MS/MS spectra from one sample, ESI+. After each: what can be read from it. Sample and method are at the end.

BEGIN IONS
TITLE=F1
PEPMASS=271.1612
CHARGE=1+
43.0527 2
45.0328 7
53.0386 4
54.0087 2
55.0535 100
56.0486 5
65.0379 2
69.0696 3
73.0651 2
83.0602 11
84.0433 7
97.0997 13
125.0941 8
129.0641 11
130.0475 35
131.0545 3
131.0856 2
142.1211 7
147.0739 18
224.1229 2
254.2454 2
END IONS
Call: A weak lead: FA 8:1 amide of glutamine, C13H22N2O4, [M+H]+. (p = 0.53). Retention time: 8.1 min. Energy setting: 20.
Peaks: 45.0328 = C2H5O+; 53.0386 = C4H5+; 55.0535 = C4H7+; 56.0486 = C3H6N+; 83.0602 = C4H7N2+; 84.0433 = C4H6NO+; 97.0997 = C7H13+; 125.0941 = C8H13O+; 129.0641 = C5H9N2O2+; 130.0475 = C5H8NO3+; 142.1211 = C8H16NO+; 147.0739 = C5H11N2O3+

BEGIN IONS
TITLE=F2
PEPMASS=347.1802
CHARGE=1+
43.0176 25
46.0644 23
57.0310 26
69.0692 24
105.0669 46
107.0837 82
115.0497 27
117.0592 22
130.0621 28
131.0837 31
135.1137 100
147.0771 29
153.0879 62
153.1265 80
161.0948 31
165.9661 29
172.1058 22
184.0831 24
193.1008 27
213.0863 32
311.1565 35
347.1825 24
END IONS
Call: Ion formula probably C20H27O5+. This scan alone may not settle the call. Some main peaks are unassigned, so the spectrum may be mixed. Retention time: 8.0 min. Energy setting: 20.

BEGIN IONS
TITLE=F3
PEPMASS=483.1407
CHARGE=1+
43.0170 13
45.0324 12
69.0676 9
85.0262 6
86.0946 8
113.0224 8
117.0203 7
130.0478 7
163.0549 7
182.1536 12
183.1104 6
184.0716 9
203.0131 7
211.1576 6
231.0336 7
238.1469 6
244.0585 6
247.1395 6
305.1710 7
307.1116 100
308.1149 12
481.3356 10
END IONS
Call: Mass differences fit C6H8O6 to 307.1116. Small ions: 86.0946 C5H12N+, 69.0676 C5H9+, 45.0324 C2H5O+, 43.0170 C2H3O+. Retention time: 8.1 min. Energy setting: 20.

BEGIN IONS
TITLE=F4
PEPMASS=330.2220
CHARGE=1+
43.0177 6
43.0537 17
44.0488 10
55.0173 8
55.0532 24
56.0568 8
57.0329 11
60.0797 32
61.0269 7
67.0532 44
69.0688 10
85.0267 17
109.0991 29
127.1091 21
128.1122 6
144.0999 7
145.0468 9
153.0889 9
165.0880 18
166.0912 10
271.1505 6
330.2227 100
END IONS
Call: Ion formula probably C17H32NO5+. This scan alone may not settle the call. (p = 0.87). Retention time: 8.1 min. Energy setting: 20.
Peaks: 43.0177 = C2H3O+; 43.0537 = C3H7+; 44.0488 = C2H6N+; 55.0173 = C3H3O+; 55.0532 = C4H7+; 57.0329 = C3H5O+; 60.0797 = C3H10N+; 61.0269 = C2H5O2+; 67.0532 = C5H7+; 69.0688 = C5H9+; 85.0267 = C4H5O2+; 109.0991 = C8H13+; 144.0999 = C7H14NO2+; 153.0889 = C9H13O2+; 271.1505 = C14H23O5+ (loss of C3H9N); 330.2227 = precursor

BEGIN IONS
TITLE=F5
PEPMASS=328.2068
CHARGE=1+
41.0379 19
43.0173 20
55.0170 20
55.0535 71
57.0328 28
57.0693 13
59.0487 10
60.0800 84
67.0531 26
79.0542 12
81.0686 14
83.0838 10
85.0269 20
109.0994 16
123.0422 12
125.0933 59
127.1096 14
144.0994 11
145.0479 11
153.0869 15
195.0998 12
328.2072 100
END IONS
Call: The ion is C17H30NO5+. This scan alone may not settle the call. (p = 0.97). Retention time: 8.0 min. Energy setting: 20.
Peaks: 41.0379 = C3H5+; 43.0173 = C2H3O+; 55.0170 = C3H3O+; 55.0535 = C4H7+; 57.0328 = C3H5O+; 57.0693 = C4H9+; 59.0487 = C3H7O+; 60.0800 = C3H10N+; 67.0531 = C5H7+; 79.0542 = C6H7+; 81.0686 = C6H9+; 83.0838 = C6H11+; 85.0269 = C4H5O2+; 109.0994 = C8H13+; 123.0422 = C7H7O2+; 127.1096 = C8H15O+; 144.0994 = C7H14NO2+; 145.0479 = C6H9O4+; 195.0998 = C11H15O3+; 328.2072 = precursor

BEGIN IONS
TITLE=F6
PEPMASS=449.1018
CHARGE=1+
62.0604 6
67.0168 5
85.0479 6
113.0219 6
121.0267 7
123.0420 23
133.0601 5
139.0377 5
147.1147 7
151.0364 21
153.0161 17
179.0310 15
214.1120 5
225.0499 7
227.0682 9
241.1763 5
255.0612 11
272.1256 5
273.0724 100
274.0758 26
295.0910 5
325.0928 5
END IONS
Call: The ion is C21H21O11+. This scan alone may not settle the call. (p = 0.92). Retention time: 8.1 min. Energy setting: 20.
Peaks: 67.0168 = C4H3O+; 113.0219 = C5H5O3+; 121.0267 = C7H5O2+; 123.0420 = C7H7O2+; 139.0377 = C7H7O3+; 147.1147 = C11H15+; 151.0364 = C8H7O3+; 153.0161 = C7H5O4+; 179.0310 = C9H7O4+; 227.0682 = C14H11O3+; 255.0612 = C15H11O4+; 273.0724 = C15H13O5+; 325.0928 = C15H17O8+

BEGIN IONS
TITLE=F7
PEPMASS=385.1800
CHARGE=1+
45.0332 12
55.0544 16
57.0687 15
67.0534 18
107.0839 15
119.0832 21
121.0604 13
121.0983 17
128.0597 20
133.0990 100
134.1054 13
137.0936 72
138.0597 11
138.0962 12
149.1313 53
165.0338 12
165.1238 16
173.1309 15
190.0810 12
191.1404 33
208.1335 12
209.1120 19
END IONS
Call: Ion formula probably C19H29O8+. This scan alone may not settle the call. (p = 0.86). Retention time: 8.0 min. Energy setting: 20.
Peaks: 45.0332 = C2H5O+; 55.0544 = C4H7+; 57.0687 = C4H9+; 67.0534 = C5H7+; 107.0839 = C8H11+; 119.0832 = C9H11+; 133.0990 = C10H13+; 137.0936 = C9H13O+; 149.1313 = C11H17+; 173.1309 = C13H17+; 191.1404 = C13H19O+

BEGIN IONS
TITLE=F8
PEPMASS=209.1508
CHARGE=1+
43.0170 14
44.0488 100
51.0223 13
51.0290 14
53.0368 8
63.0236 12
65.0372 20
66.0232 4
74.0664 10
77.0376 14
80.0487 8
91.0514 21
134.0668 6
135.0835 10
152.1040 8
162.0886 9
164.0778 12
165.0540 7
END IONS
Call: Small ions: 44.0488 C2H6N+, 43.0170 C2H3O+. Retention time: 8.1 min. Energy setting: 20.

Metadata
Sample origin: Homo sapiens
MS platform: Bruker TIMS tof MS
Material: urine
Extract: FASP filtrate
This injection: chromatography: Reversed phase; Bruker Intensity Solo 1.8 C18-2 (2.1 × 100 mm 1.8 μm 90 Å); factor: Metabolite peak Area; sample source: Urine
Data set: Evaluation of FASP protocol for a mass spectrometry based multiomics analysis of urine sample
